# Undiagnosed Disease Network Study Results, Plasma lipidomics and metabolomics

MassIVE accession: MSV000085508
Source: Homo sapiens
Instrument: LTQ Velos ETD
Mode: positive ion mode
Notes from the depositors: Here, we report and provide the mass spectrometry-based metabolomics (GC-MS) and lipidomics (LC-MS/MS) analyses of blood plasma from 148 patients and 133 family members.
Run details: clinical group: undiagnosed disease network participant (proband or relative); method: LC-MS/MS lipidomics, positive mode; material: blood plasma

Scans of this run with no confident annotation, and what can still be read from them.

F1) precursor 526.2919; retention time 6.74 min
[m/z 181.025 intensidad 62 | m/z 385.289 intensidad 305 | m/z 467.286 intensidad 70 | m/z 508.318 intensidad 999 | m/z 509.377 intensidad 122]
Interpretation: Best ion formula, uncertain: C30H36N7O2+. A better scan would help confirm this. Much of the strong signal is not assigned to this ion.

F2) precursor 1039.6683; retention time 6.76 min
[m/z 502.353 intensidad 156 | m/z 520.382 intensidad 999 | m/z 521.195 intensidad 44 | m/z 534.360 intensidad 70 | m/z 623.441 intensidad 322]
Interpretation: Best ion formula, uncertain: C52H101N2O14P2+. A better scan would help confirm this. Much of the strong signal is not assigned to this ion.

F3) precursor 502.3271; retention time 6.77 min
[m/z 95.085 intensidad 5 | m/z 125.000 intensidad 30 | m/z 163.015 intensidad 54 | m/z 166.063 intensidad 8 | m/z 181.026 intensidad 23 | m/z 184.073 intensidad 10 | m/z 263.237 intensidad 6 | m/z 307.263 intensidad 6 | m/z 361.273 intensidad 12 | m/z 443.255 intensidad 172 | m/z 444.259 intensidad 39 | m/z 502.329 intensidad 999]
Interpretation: Best ion formula, uncertain: C26H49NO6P+. Confidence 0.88.
Peak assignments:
m/z 125.000 C2H6O4P+
m/z 163.015 C5H8O4P+
m/z 166.063 C5H13NO3P+
m/z 181.026 C5H10O5P+
m/z 184.073 C5H15NO4P+
m/z 361.273 C23H37O3+ (C3H12NO3P lost)
m/z 443.255 C23H40O6P+ (C3H9N lost)
m/z 502.329 C26H49NO6P+ precursor

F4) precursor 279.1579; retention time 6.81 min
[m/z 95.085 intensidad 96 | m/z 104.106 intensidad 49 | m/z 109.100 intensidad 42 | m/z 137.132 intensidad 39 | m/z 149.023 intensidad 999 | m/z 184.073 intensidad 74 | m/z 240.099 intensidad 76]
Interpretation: Tentatively Dibutyl phthalate, CCCCOC(=O)c1ccccc1C(=O)OCCCC or a related isomer (C16H22O4, [M+H]+). Class: Benzene and substituted derivatives. Confidence 0.50.
Peak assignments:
m/z 95.085 C7H11+ (C9H12O4 lost)
m/z 109.100 C8H13+ (C8H10O4 lost)
m/z 149.023 C8H5O3+ (C8H18O lost)
Structure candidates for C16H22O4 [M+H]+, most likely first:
Dibutyl phthalate, CCCCOC(=O)c1ccccc1C(=O)OCCCC (0.50)
Diisobutyl phthalate, CC(C)COC(=O)c1ccccc1C(=O)OCC(C)C (0.07)
MEHP, CCCCC(CC)COC(=O)c1ccccc1C(=O)O (0.05)
other (0.38)

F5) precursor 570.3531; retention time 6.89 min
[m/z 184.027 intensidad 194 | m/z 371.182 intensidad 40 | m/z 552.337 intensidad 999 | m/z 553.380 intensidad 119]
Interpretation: Ion formula C30H53NO7P+; adduct and structure open. A better scan would help confirm this.

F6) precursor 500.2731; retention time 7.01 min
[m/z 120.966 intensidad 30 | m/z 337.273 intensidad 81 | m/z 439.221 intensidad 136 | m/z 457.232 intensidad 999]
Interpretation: A weak lead: LPE 18:2, C23H44NO7P, [M+Na]+. Confidence 0.53.
Peak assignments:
m/z 337.273 C21H37O3+ (C2H7NNaO4P lost)
m/z 439.221 C21H37NaO6P+ (C2H7NO lost)
m/z 457.232 C21H39NaO7P+ (C2H5N lost)

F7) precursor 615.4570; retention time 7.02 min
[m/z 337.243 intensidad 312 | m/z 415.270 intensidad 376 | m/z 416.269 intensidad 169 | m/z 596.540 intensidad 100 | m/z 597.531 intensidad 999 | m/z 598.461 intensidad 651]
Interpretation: Ion formula C36H64NaO6+; adduct and structure open. This ion alone may not settle the call.

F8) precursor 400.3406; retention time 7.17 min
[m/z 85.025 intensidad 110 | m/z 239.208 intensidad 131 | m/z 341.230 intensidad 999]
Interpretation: Best ion formula, uncertain: C23H46NO4+. Much of the strong signal is not assigned to this ion.
